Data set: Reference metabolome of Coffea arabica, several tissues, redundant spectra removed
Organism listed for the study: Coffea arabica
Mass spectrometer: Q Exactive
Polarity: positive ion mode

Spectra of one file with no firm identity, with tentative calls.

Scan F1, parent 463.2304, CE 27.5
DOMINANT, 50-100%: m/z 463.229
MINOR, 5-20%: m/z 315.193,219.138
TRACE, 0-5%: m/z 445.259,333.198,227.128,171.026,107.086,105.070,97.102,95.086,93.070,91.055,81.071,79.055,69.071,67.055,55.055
Best ion formula, uncertain: C23H36NaO8+. Estimated probability 0.61.
Fragment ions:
  463.229 = precursor
  315.193 = C18H28NaO3+
  227.128 = C12H19O4+
  219.138 = C14H19O2+
  171.026 = C5H8NaO5+
  107.086 = C8H11+
  105.070 = C8H9+
  97.102 = C7H13+
  95.086 = C7H11+
  93.070 = C7H9+
  91.055 = C7H7+
  81.071 = C6H9+
  79.055 = C6H7+
  69.071 = C5H9+
  67.055 = C5H7+
  55.055 = C4H7+

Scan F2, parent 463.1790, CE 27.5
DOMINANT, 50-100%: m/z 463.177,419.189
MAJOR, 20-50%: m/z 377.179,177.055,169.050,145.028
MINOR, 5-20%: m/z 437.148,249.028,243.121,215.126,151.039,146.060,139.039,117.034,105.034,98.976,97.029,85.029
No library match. No confident formula. Losses from the precursor: CO2 to 419.189, C3H2O3 to 377.179. By mass alone: 169.050 C8H9O4+.

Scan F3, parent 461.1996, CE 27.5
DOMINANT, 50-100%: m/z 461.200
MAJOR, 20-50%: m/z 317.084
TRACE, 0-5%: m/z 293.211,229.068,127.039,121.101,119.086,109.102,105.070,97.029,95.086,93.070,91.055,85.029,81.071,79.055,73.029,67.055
Best ion formula, uncertain: C19H34NaO11+. Estimated probability 0.51.
Fragment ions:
  461.200 = precursor
  317.084 = C11H18NaO9+
  229.068 = C8H14NaO6+
  97.029 = C5H5O2+
  95.086 = C7H11+
  93.070 = C7H9+
  85.029 = C4H5O2+
  81.071 = C6H9+

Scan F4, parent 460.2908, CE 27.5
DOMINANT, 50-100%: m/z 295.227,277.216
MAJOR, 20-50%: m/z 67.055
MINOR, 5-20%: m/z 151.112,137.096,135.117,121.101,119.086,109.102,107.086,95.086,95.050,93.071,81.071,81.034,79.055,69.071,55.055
Best ion formula, uncertain: C23H42NO8+. Estimated probability 0.61.
Fragment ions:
  295.227 = C18H31O3+
  277.216 = C18H29O2+
  151.112 = C10H15O+
  137.096 = C9H13O+
  135.117 = C10H15+
  121.101 = C9H13+
  119.086 = C9H11+
  109.102 = C8H13+
  107.086 = C8H11+
  95.086 = C7H11+
  95.050 = C6H7O+
  93.071 = C7H9+
  81.071 = C6H9+
  81.034 = C5H5O+
  79.055 = C6H7+
  69.071 = C5H9+
  67.055 = C5H7+
  55.055 = C4H7+

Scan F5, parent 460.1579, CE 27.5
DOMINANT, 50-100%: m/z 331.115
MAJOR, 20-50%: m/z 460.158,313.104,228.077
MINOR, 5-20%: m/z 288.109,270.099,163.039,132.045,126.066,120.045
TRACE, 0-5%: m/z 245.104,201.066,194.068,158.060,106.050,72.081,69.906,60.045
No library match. Ranked ion formulas (unconfirmed): C19H22N7O7+ (score 0.66, explains 92%). The first would be C19H21N7O7 as [M+H]+. If C19H22N7O7+: fragments: 331.115 C14H15N6O4+, 245.104 C12H13N4O2+, 228.077 C12H10N3O2+, 201.066 C11H9N2O2+, 163.039 C9H7O3+, 132.045 C8H6NO+, 126.066 C5H8N3O+, 120.045 C7H6NO+. Losses from the precursor: C5H7NO3 to 331.115.

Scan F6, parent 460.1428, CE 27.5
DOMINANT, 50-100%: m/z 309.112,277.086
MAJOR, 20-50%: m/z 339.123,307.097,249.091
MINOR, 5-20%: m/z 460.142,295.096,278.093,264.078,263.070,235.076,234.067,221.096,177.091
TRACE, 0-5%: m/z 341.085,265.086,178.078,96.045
Best ion formula, uncertain: C23H26NO7S+. Estimated probability 0.55.
Fragment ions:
  460.142 = precursor
  339.123 = C20H19O5+
  309.112 = C19H17O4+
  307.097 = C19H15O4+
  295.096 = C18H15O4+
  278.093 = C18H14O3+•
  277.086 = C18H13O3+
  264.078 = C17H12O3+•
  263.070 = C17H11O3+
  249.091 = C17H13O2+
  235.076 = C16H11O2+
  221.096 = C16H13O+
  177.091 = C11H13O2+

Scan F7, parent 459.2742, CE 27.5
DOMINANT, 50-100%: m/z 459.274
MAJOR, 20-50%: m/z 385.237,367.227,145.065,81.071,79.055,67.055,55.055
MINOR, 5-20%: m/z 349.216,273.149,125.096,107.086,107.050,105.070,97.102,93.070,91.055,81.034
C27H39O6+; most likely C27H38O6 as [M+H]+. No structure assigned. Estimated probability 0.80.
Fragment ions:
  459.274 = precursor
  385.237 = C24H33O4+ loss of C3H6O2
  367.227 = C24H31O3+ loss of C3H8O3
  349.216 = C24H29O2+
  273.149 = C17H21O3+
  145.065 = C10H9O+
  125.096 = C8H13O+
  107.086 = C8H11+
  107.050 = C7H7O+
  105.070 = C8H9+
  97.102 = C7H13+
  93.070 = C7H9+
  91.055 = C7H7+
  81.071 = C6H9+
  81.034 = C5H5O+
  79.055 = C6H7+
  67.055 = C5H7+
  55.055 = C4H7+

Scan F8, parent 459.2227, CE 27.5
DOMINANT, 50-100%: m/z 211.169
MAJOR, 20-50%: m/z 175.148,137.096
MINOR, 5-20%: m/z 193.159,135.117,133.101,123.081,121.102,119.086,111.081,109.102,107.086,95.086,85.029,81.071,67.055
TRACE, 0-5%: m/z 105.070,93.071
Tentatively CC1=CC(=O)CC(C)(C)C1CCC(C)OC1OC(COC(=O)CC(=O)O)C(O)C(O)C1O or a related isomer (C22H34O10, [M+H]+). Class: Fatty Acyls. Estimated probability 0.67.
Chance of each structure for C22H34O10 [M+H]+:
  CC1=CC(=O)CC(C)(C)C1CCC(C)OC1OC(COC(=O)CC(=O)O)C(O)C(O)C1O: 0.67
  none of these: 0.33
Fragment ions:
  211.169 = C13H23O2+
  193.159 = C13H21O+
  175.148 = C13H19+
  137.096 = C9H13O+
  135.117 = C10H15+
  133.101 = C10H13+
  123.081 = C8H11O+
  121.102 = C9H13+
  119.086 = C9H11+
  111.081 = C7H11O+
  109.102 = C8H13+
  107.086 = C8H11+
  105.070 = C8H9+
  95.086 = C7H11+
  93.071 = C7H9+
  85.029 = C4H5O2+
  81.071 = C6H9+
  67.055 = C5H7+

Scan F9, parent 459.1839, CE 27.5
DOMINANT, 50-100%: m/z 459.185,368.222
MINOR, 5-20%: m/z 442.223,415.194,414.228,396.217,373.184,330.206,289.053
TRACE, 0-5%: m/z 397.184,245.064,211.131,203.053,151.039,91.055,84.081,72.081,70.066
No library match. No confident formula. Losses from the precursor: CO2 to 415.194, C3H2O3 to 373.184.

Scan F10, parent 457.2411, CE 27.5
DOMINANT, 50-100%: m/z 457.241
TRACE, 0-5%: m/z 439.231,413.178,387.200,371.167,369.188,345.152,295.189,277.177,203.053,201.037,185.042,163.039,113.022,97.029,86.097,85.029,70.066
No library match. No confident formula. Losses from the precursor: H2O to 439.231, C6H10O5 to 295.189, C6H12O6 to 277.177. By mass alone: 97.029 C5H5O2+, 86.097 C5H12N+, 85.029 C4H5O2+. Possible markers: 86.097 (leucine or isoleucine immonium).

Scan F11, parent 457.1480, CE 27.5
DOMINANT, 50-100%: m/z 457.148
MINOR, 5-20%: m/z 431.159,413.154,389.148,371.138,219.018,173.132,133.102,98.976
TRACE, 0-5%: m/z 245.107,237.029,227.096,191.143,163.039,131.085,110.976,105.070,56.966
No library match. No confident formula. By mass alone: 173.132 C13H17+, 133.102 C10H13+, 131.085 C10H11+, 105.070 C8H9+.

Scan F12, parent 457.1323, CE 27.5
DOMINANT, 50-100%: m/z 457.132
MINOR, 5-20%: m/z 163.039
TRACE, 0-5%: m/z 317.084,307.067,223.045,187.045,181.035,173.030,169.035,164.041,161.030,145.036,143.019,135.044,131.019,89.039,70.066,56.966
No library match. No confident formula. By mass alone: 89.039 C7H5+, 70.066 C4H8N+. Possible markers: 70.066 (proline immonium).

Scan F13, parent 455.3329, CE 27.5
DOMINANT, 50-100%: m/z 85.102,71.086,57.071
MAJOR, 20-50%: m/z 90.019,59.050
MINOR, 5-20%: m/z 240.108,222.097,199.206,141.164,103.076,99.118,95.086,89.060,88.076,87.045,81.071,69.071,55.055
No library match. No confident formula. By mass alone: 141.164 C10H21+, 103.076 C5H11O2+, 99.118 C7H15+, 95.086 C7H11+, 89.060 C4H9O2+, 85.102 C6H13+.

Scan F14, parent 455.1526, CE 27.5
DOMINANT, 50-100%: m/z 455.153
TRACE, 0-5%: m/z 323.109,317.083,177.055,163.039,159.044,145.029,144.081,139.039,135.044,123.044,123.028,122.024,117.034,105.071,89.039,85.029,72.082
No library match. No confident formula. By mass alone: 144.081 C10H10N+, 139.039 C7H7O3+, 123.044 C7H7O2+, 105.071 C8H9+, 89.039 C7H5+, 85.029 C4H5O2+.

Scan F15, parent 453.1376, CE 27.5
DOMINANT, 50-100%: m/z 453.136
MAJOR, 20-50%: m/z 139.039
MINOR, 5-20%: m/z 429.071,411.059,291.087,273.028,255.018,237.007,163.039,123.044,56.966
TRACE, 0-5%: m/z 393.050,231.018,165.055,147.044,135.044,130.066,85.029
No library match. No confident formula. By mass alone: 139.039 C7H7O3+, 130.066 C9H8N+, 123.044 C7H7O2+, 85.029 C4H5O2+.

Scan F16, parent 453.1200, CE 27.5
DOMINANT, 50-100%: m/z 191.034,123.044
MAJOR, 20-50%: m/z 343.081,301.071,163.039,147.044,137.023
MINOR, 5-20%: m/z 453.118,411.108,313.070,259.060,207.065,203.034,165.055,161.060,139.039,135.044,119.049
[M+H]+ of C24H20O9; best candidate, uncertain: Cinchonain-Ib, O=C1CC(c2ccc(O)c(O)c2)c2c(cc(O)c3c2OC(c2ccc(O)c(O)c2)C(O)C3)O1. Class: Flavonoids. Estimated probability 0.67.
Chance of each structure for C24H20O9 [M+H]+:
  Cinchonain-Ib, O=C1CC(c2ccc(O)c(O)c2)c2c(cc(O)c3c2OC(c2ccc(O)c(O)c2)C(O)C3)O1: 0.67
  cinchonain Id, O=C1CC(c2ccc(O)c(O)c2)c2c(O)cc3c(c2O1)CC(O)C(c1ccc(O)c(O)c1)O3: 0.05
  O=C1CC(c2ccc(O)c(O)c2)c2c(cc3c(c2O)CC(O)C(c2ccc(O)c(O)c2)O3)O1: 0.04
  none of these: 0.24
Fragment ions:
  453.118 = precursor
  411.108 = C22H19O8+ loss of C2H2O
  343.081 = C18H15O7+
  313.070 = C17H13O6+
  301.071 = C16H13O6+
  259.060 = C14H11O5+
  207.065 = C11H11O4+
  203.034 = C11H7O4+
  191.034 = C10H7O4+
  165.055 = C9H9O3+
  163.039 = C9H7O3+
  161.060 = C10H9O2+
  147.044 = C9H7O2+
  139.039 = C7H7O3+
  137.023 = C7H5O3+
  135.044 = C8H7O2+
  123.044 = C7H7O2+
  119.049 = C8H7O+

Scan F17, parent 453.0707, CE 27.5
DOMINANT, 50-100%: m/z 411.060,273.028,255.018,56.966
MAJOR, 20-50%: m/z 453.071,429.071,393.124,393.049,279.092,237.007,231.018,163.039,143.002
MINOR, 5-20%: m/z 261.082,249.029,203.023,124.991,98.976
Probably not a sample metabolite as such: calcium adduct ion, CaC18H21O11+. Estimated probability 0.82.

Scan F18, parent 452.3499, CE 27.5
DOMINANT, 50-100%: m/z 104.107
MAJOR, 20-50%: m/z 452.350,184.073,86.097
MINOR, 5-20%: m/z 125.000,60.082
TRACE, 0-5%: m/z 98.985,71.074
Tentatively 8-decoxyoctyl 2-(trimethylazaniumyl)ethyl phosphate, CCCCCCCCCCOCCCCCCCCOP(=O)([O-])OCC[N+](C)(C)C or a related isomer (C23H50NO5P, [M+H]+). Estimated probability 0.50.
Fragment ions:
  452.350 = precursor
  184.073 = C5H15NO4P+
  125.000 = C2H6O4P+
  104.107 = C5H14NO+
  86.097 = C5H12N+
  60.082 = C3H10N+

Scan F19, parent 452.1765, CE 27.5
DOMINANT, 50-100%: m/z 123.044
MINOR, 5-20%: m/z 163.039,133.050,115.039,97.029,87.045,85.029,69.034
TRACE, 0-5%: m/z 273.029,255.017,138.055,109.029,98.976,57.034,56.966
Tentatively OCc1ccc(OC2OC(COC3OCC(O)(CO)C3O)C(O)C(O)C2O)c(O)c1 or a related isomer (C18H26O12, [M+NH4]+). Estimated probability 0.51.
Fragment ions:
  163.039 = C9H7O3+
  133.050 = C5H9O4+
  123.044 = C7H7O2+
  115.039 = C5H7O3+
  97.029 = C5H5O2+
  87.045 = C4H7O2+
  85.029 = C4H5O2+
  69.034 = C4H5O+

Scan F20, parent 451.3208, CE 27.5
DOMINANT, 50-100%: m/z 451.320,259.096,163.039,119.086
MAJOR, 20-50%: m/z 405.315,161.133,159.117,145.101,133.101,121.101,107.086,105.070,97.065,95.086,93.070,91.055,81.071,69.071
Composition C30H43O3+; not identified further. Estimated probability 1.00.
Fragment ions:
  451.320 = precursor
  405.315 = C29H41O+ loss of CH2O2
  163.039 = C9H7O3+
  161.133 = C12H17+
  159.117 = C12H15+
  145.101 = C11H13+
  133.101 = C10H13+
  121.101 = C9H13+
  119.086 = C9H11+
  107.086 = C8H11+
  105.070 = C8H9+
  97.065 = C6H9O+
  95.086 = C7H11+
  93.070 = C7H9+
  91.055 = C7H7+
  81.071 = C6H9+
  69.071 = C5H9+

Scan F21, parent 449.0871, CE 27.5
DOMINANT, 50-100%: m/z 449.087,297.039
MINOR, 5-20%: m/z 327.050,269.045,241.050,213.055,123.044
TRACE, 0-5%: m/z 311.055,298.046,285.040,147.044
Likely Mururin A, O=c1cc2oc3cc4c(c5oc(O)cc(c2cc1O)c35)CC(O)C(c1ccc(O)c(O)c1)O4 (C24H16O9, [M+H]+). Class: Flavonoids. Estimated probability 0.77.
Chance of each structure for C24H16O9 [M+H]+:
  Mururin A, O=c1cc2oc3cc4c(c5oc(O)cc(c2cc1O)c35)CC(O)C(c1ccc(O)c(O)c1)O4: 0.77
  none of these: 0.23
Fragment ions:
  449.087 = precursor
  327.050 = C17H11O7+
  297.039 = C16H9O6+
  269.045 = C15H9O5+
  241.050 = C14H9O4+
  213.055 = C13H9O3+
  123.044 = C7H7O2+

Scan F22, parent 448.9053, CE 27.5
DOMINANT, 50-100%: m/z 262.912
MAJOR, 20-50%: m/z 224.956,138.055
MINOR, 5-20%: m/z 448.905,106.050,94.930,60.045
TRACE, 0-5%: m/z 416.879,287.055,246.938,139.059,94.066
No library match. No confident formula. By mass alone: 138.055 C7H8NO2+, 106.050 C3H8NO3+.

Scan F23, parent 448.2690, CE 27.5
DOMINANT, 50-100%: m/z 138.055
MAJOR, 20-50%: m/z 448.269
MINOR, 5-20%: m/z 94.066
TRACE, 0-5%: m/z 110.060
Best ion formula, uncertain: C25H38NO6+. Estimated probability 0.53.
Fragment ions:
  448.269 = precursor
  138.055 = C7H8NO2+
  94.066 = C6H8N+

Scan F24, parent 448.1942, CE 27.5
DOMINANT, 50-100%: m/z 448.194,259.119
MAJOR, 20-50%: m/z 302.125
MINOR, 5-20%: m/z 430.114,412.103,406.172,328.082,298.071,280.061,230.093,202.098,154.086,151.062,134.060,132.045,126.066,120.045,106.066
Tentatively NC1=NC2NCC(CNc3ccc(C(=O)NC(CCC(=O)O)C(=O)O)cc3)NC2C(=O)N1 or a related isomer (C19H25N7O6, [M+H]+). Class: Carboxylic acids and derivatives. Estimated probability 0.51.
Chance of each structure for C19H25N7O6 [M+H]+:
  NC1=NC2NCC(CNc3ccc(C(=O)NC(CCC(=O)O)C(=O)O)cc3)NC2C(=O)N1: 0.37
  none of these: 0.63
Fragment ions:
  448.194 = precursor
  406.172 = C18H24N5O6+ loss of CH2N2
  302.125 = C14H16N5O3+
  259.119 = C13H15N4O2+
  230.093 = C12H12N3O2+
  202.098 = C11H12N3O+
  154.086 = C8H12NO2+
  151.062 = C6H7N4O+
  134.060 = C8H8NO+
  132.045 = C8H6NO+
  126.066 = C5H8N3O+
  120.045 = C7H6NO+
  106.066 = C7H8N+

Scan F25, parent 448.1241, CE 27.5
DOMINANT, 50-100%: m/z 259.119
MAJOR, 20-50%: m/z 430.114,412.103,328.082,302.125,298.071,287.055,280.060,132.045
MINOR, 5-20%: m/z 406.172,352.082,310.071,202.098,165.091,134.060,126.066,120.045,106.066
Best ion formula, uncertain: C21H22NO10+. Estimated probability 0.86.
Fragment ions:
  430.114 = C21H20NO9+ loss of H2O
  412.103 = C21H18NO8+ loss of 2 H2O
  352.082 = C19H14NO6+ loss of C2H8O4
  328.082 = C17H14NO6+
  310.071 = C17H12NO5+
  298.071 = C16H12NO5+
  287.055 = C15H11O6+
  280.060 = C16H10NO4+
  165.091 = C10H13O2+
  134.060 = C8H8NO+
  132.045 = C8H6NO+
  120.045 = C7H6NO+
  106.066 = C7H8N+
